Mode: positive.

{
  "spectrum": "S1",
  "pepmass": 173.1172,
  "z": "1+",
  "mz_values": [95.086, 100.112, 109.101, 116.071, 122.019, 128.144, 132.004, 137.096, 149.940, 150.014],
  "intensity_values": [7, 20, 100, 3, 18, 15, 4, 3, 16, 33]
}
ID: C9H17O3+; most likely C9H16O3 as [M+H]+. No structure assigned. Observed at 2.5 min.

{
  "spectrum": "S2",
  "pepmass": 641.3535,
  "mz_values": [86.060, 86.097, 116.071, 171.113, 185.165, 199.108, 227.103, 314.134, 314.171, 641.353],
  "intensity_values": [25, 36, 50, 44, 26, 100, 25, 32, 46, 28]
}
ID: Fragments with one fitting formula: 171.113 C8H15N2O2+, 116.071 C5H10NO2+, 86.097 C5H12N+, 86.060 C4H8NO+. Commonly read as 86.097 (leucine or isoleucine immonium), though other structures fit. Candidate ion formulas, none certain: C34H49N4O8+, score 0.44. Observed at 1.9 min.

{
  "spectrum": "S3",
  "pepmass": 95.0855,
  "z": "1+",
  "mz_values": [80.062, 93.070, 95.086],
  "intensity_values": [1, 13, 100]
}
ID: The ion is C7H11+. Observed at 2.1 min.

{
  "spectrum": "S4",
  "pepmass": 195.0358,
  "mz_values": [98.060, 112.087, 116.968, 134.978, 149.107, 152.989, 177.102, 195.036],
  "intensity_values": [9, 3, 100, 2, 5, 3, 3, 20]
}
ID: Reads as inorganic or metal-containing ion. Observed at 0.9 min.

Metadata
Source: Homo sapiens
MS platform: Q Exactive
Method: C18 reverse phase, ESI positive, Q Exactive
Clinical group: no disease reported
Extract: methanol-water (1:1)
Material: tooth powder
Title: phase2 1000 teeth
